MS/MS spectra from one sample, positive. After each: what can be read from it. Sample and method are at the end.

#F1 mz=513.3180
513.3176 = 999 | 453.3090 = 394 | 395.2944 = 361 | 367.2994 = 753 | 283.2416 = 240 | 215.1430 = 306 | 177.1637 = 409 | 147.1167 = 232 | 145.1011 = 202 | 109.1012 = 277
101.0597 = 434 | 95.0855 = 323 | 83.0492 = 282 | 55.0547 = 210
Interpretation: Small ions: 147.1167 C11H15+, 145.1011 C11H13+, 109.1012 C8H13+, 101.0597 C5H9O2+, 95.0855 C7H11+, 83.0492 C5H7O+, 55.0547 C4H7+. Formula: undetermined. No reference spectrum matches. RT 434 s.

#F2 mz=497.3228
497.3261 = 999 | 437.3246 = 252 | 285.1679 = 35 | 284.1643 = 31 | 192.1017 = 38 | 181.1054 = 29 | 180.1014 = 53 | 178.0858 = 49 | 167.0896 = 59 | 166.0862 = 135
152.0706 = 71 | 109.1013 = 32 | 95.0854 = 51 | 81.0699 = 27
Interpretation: Tentative composition C24H50O8P+. A better scan would help confirm this. RT 434 s.

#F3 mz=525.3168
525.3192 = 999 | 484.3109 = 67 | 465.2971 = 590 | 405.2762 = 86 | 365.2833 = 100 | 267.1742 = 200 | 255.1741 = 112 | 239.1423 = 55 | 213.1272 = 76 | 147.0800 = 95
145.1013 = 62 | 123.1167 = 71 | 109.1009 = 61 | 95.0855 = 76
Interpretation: Mass differences fit C2H4O2 to 465.2971. Small ions: 145.1013 C11H13+, 109.1009 C8H13+, 95.0855 C7H11+. Candidate ion formulas, none certain: C27H45N2O8+ 0.45. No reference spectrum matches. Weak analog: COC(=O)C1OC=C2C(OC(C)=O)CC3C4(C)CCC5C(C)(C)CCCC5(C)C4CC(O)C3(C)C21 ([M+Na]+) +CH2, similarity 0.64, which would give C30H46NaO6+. RT 435 s.

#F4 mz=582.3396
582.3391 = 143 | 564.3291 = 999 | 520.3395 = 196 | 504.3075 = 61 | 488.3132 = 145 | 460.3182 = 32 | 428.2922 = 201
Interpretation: Ion C32H49NNaO7+, likely [M+Na]+ of C32H49NO7; structure open. Another ion of the same compound would help confirm this. RT 433 s.
Annotated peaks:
428.2922 C28H39NNaO+
488.3132 C30H43NNaO3+ (C2H6O4 lost)
504.3075 C30H43NNaO4+ (C2H6O3 lost)
520.3395 C31H47NNaO4+ (CH2O3 lost)
564.3291 C32H47NNaO6+ (H2O lost)
582.3391 C32H49NNaO7+ precursor

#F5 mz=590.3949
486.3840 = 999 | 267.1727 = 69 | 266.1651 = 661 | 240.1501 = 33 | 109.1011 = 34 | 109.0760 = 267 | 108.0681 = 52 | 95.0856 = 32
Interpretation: Tentative composition C36H52N3O4+. RT 432 s.
Annotated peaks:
109.0760 C6H9N2+
266.1651 C17H20N3+
486.3840 C33H48N3+

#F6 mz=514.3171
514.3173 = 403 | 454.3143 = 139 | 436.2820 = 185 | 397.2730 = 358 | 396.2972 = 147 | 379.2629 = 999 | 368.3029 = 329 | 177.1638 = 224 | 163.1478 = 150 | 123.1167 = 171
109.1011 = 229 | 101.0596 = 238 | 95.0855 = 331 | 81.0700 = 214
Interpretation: Small ions: 163.1478 C12H19+, 109.1011 C8H13+, 101.0596 C5H9O2+, 95.0855 C7H11+, 81.0700 C6H9+. Formula: undetermined. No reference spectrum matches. RT 434 s.

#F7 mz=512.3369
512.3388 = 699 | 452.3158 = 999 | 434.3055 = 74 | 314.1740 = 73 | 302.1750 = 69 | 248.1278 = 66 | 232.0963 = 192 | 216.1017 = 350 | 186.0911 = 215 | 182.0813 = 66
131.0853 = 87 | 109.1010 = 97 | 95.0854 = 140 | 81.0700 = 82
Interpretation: Ion C31H46NO5+, likely [M+H]+ of C31H45NO5; structure open. RT 436 s.
Annotated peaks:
81.0700 C6H9+
95.0854 C7H11+
109.1010 C8H13+
131.0853 C10H11+
182.0813 C9H12NO3+
186.0911 C12H12NO+
216.1017 C13H14NO2+
232.0963 C13H14NO3+
248.1278 C14H18NO3+
302.1750 C18H24NO3+
314.1740 C19H24NO3+
434.3055 C29H40NO2+ (C2H6O3 lost)
452.3158 C29H42NO3+ (C2H4O2 lost)
512.3388 C31H46NO5+ precursor

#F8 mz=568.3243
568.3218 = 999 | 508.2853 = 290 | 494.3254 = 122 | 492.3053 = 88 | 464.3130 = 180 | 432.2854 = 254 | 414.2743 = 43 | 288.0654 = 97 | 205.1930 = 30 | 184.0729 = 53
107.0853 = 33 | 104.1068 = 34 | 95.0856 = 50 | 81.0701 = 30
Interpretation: Tentative composition C31H47NNaO7+. Another ion of the same compound would help confirm this. RT 436 s.
Annotated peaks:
81.0701 C6H9+
95.0856 C7H11+
104.1068 C5H14NO+
107.0853 C8H11+
184.0729 C10H11NNaO+
414.2743 C24H39NaO4+•
432.2854 C27H39NNaO2+
464.3130 C28H43NNaO3+
568.3218 C31H47NNaO7+ precursor

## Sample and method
Source given for the study: environmental samples
Instrument: Q Exactive
Study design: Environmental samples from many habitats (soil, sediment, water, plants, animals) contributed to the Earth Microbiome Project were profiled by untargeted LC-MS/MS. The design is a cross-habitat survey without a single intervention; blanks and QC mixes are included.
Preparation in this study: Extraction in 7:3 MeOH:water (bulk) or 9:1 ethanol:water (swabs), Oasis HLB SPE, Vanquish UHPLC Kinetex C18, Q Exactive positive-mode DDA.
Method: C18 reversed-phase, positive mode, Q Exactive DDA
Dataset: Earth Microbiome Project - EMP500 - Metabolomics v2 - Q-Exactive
